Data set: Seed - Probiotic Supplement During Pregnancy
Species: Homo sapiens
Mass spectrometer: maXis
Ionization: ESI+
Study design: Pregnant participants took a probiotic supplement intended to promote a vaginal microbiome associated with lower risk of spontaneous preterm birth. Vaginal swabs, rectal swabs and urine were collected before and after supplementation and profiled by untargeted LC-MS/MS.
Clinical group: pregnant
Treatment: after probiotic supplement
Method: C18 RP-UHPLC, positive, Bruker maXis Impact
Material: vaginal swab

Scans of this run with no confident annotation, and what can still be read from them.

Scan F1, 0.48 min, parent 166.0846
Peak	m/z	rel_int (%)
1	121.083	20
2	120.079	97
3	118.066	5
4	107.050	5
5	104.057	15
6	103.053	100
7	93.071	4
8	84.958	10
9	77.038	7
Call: Fragments: 120.079 C8H10N+, 118.066 C8H8N+, 107.050 C7H7O+, 103.053 C8H7+, 93.071 C7H9+, 77.038 C6H5+. C9H12NO2+; most likely C9H11NO2 as [M+H]+. No structure assigned.
Ranked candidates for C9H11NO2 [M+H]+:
  Phenylalanine, NC(Cc1ccccc1)C(=O)O, p=0.29
  something else, p=0.71

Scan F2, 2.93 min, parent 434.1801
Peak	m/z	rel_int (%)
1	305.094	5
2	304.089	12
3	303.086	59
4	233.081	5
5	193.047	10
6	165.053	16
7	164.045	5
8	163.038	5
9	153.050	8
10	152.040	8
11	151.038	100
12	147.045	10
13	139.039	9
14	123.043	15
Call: Assigned ions: 303.086 C16H15O6+, 151.038 C8H7O3+. Ion formula probably C22H28NO8+.

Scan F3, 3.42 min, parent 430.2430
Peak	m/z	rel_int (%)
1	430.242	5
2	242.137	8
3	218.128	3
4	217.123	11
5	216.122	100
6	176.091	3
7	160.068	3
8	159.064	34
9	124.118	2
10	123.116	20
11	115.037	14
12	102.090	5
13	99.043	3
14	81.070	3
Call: Fragment formulas: 216.122 C10H18NO4+, 159.064 C7H11O4+, 123.116 C9H15+. Likely COC(=O)CCC(=O)OCCN1C(C)(C)CC(OC(=O)CCC(=O)OC)CC1(C)C (C21H35NO8, [M+H]+). Likely class: Carboxylic acids and derivatives.
Ranked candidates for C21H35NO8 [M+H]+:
  COC(=O)CCC(=O)OCCN1C(C)(C)CC(OC(=O)CCC(=O)OC)CC1(C)C, p=0.78
  something else, p=0.22

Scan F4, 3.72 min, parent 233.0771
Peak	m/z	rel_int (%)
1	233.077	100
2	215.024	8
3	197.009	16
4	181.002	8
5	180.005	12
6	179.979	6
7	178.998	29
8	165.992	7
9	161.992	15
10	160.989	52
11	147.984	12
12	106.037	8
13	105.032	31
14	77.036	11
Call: Ion formula C11H14NaO4+; adduct and structure open.

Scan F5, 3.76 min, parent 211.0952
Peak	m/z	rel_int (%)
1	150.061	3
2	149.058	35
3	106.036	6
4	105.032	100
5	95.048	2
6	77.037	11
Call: Main product ions: 105.032 C7H5O+, 77.037 C6H5+. Likely 2-(2-Hydroxyethoxy)ethyl benzoate, O=C(OCCOCCO)c1ccccc1 (C11H14O4, [M+H]+). Likely class: Benzene and substituted derivatives.
Ranked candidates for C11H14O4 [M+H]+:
  2-(2-Hydroxyethoxy)ethyl benzoate, O=C(OCCOCCO)c1ccccc1, p=0.75
  something else, p=0.25

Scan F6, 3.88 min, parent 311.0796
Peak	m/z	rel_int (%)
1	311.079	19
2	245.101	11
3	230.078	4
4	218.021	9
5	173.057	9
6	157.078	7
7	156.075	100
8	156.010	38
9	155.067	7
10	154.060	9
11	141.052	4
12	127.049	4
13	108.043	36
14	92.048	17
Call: Peaks explained: 245.101 C12H13N4O2+, 173.057 C6H9N2O4+, 156.075 C6H10N3O2+, 154.060 C6H8N3O2+, 127.049 C5H7N2O2+, 92.048 C6H6N+. Likely Sulfadimethoxine, COc1cc(NS(=O)(=O)c2ccc(N)cc2)nc(OC)n1 (C12H14N4O4S, [M+H]+). Likely class: Benzene and substituted derivatives.
Ranked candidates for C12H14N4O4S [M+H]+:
  Sulfadimethoxine, COc1cc(NS(=O)(=O)c2ccc(N)cc2)nc(OC)n1, p=0.79
  sulphamoprine, COc1cc(OC)nc(NS(=O)(=O)c2ccc(N)cc2)n1, p=0.09
  Sulfadoxine, COc1ncnc(NS(=O)(=O)c2ccc(N)cc2)c1OC, p=0.05
  something else, p=0.07

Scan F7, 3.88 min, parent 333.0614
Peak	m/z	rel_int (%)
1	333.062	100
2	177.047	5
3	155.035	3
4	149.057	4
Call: Tentatively Sulfadimethoxine, COc1cc(NS(=O)(=O)c2ccc(N)cc2)nc(OC)n1 (C12H14N4O4S, [M+Na]+). Likely class: Benzene and substituted derivatives. Another ion of the same compound would help confirm this.

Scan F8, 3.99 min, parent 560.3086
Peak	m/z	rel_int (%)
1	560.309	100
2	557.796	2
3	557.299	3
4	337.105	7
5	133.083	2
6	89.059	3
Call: Ion formula C27H46NO11+; adduct and structure open. This scan alone may not settle the call.

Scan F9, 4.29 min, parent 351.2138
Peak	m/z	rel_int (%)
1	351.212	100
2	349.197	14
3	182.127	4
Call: Ion formula probably C18H32NaO5+. This scan alone may not settle the call.

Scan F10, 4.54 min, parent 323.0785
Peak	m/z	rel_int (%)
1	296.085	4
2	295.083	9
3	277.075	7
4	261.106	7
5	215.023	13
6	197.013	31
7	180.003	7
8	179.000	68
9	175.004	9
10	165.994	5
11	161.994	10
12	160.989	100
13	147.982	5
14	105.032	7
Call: Likely metal adduct ion.

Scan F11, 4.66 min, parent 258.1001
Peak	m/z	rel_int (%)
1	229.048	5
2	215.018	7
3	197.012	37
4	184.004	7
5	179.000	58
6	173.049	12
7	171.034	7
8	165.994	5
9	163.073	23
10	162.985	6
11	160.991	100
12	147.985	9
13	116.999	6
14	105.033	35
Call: Likely metal adduct ion.

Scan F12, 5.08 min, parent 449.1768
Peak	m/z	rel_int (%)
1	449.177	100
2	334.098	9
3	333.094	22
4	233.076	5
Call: Ion formula probably C21H30NaO9+. This scan alone may not settle the call.

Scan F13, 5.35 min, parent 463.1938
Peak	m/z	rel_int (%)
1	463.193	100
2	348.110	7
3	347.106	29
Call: Ion formula probably C22H32NaO9+. This scan alone may not settle the call.

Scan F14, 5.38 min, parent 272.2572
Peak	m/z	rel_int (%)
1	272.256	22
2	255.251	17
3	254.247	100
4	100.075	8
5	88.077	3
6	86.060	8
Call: C16H34NO2+; most likely C16H33NO2 as [M+H]+. No structure assigned.
Ranked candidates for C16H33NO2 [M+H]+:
  CCCCCCCCCCCCN1CCOC(O)C1 (in silico), p=0.11
  something else, p=0.89

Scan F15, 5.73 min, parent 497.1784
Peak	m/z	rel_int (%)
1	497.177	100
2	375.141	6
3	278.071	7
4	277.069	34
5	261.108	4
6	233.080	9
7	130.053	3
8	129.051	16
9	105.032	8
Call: Fragment formulas: 261.108 C13H18NaO4+, 129.051 C4H10NaO3+. C25H30NaO9+; most likely C25H30O9 as [M+Na]+. No structure assigned. Likely class: Benzene and substituted derivatives.

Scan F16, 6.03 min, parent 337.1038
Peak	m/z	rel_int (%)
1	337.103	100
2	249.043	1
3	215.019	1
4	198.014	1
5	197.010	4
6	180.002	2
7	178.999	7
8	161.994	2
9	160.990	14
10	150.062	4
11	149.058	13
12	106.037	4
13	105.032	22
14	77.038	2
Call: Likely Diethylene glycol dibenzoate, O=C(OCCOCCOC(=O)c1ccccc1)c1ccccc1 (C18H18O5, [M+Na]+). Likely class: Benzene and substituted derivatives.
Ranked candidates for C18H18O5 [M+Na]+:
  Diethylene glycol dibenzoate, O=C(OCCOCCOC(=O)c1ccccc1)c1ccccc1, p=0.86
  something else, p=0.14

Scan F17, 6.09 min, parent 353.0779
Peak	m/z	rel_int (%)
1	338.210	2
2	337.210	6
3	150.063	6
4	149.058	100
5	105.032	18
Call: Ion formula probably C18H18KO5+. Another ion of the same compound would help confirm this. Some main peaks are unassigned, so the spectrum may be mixed.

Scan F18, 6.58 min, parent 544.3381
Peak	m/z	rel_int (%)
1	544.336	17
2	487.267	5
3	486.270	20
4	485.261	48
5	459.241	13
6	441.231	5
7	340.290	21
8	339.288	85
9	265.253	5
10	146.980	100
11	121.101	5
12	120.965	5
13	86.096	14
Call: Peaks explained: 485.261 C23H43NaO7P+, 121.101 C9H13+, 86.096 C5H12N+. Ion formula C26H52NNaO7P+; adduct and structure open. Likely class: Glycerophospholipids.

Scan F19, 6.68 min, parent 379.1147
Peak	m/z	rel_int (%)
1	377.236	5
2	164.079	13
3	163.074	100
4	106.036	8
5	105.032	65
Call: C20H20NaO6+; most likely C20H20O6 as [M+Na]+. No structure assigned. Likely class: Benzene and substituted derivatives.
Ranked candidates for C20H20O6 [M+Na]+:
  CC(COC(=O)C(C)OC(=O)c1ccccc1)OC(=O)c1ccccc1 (in silico), p=0.06
  CC(COC(=O)c1ccccc1)OC(=O)C(C)OC(=O)c1ccccc1 (in silico), p=0.04
  something else, p=0.90

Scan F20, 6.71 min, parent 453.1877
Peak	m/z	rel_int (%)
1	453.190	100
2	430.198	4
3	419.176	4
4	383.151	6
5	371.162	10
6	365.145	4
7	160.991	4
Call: Ion formula probably C24H30NaO7+. This scan alone may not settle the call.

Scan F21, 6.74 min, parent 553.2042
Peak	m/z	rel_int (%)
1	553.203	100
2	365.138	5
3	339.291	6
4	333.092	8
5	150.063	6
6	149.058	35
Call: C28H34NaO10+; most likely C28H34O10 as [M+Na]+. No structure assigned. This scan alone may not settle the call.
Ranked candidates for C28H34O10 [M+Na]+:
  bis[2-(2-benzoyloxyethoxy)ethyl] hexanedioate, O=C(CCCCC(=O)OCCOCCOC(=O)c1ccccc1)OCCOCCOC(=O)c1ccccc1, p=0.26
  something else, p=0.74

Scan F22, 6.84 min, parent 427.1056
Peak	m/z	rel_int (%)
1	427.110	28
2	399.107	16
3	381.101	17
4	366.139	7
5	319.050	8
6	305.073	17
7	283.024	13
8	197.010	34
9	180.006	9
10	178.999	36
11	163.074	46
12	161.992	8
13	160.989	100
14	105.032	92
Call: Ranked ion formulas (unconfirmed): C14H23N2O11S+ 0.08. Neutral losses: CH2O2 to 381.101.

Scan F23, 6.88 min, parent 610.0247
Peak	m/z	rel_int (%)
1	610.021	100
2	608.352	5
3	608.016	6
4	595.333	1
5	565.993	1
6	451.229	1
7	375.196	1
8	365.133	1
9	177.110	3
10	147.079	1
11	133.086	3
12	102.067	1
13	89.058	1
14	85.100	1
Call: Fragments with one fitting formula: 85.100 C6H13+.

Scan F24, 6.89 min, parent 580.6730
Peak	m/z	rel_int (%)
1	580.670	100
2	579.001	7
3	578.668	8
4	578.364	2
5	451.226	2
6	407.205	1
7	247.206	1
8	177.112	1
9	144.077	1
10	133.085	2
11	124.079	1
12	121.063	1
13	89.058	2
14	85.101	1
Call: Fragments with one fitting formula: 89.058 C4H9O2+, 85.101 C6H13+. Often a marker: 89.058 (polyethylene glycol unit); isomers are possible.

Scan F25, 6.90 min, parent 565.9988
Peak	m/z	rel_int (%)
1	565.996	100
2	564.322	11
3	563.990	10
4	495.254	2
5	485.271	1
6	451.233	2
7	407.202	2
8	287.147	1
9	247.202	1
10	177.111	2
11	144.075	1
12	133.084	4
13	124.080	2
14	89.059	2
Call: Fragments with one fitting formula: 144.075 C5H10N3O2+, 89.059 C4H9O2+. Often a marker: 89.059 (polyethylene glycol unit); isomers are possible.

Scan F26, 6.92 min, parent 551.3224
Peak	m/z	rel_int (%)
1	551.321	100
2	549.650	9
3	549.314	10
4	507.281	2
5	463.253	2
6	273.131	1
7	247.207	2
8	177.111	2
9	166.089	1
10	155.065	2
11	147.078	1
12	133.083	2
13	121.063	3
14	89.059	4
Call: Fragments with one fitting formula: 89.059 C4H9O2+. Often a marker: 89.059 (polyethylene glycol unit); isomers are possible.

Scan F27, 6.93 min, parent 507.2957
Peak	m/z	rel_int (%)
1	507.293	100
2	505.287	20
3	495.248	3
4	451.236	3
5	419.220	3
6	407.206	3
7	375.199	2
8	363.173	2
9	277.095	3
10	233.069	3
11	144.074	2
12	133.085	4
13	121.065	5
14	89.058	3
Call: Neutral losses: C4H8 to 451.236. Fragments with one fitting formula: 89.058 C4H9O2+. Often a marker: 89.058 (polyethylene glycol unit); isomers are possible.

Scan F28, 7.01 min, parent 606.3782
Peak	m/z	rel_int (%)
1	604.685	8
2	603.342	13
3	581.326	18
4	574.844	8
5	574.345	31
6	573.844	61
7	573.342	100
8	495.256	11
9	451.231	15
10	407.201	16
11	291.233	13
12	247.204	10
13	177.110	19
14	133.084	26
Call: Unassigned.

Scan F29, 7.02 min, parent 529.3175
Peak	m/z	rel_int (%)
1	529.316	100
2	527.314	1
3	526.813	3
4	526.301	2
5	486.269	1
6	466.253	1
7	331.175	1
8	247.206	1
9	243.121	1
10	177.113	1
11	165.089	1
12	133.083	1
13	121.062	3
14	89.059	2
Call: Fragments with one fitting formula: 89.059 C4H9O2+. Often a marker: 89.059 (polyethylene glycol unit); isomers are possible.
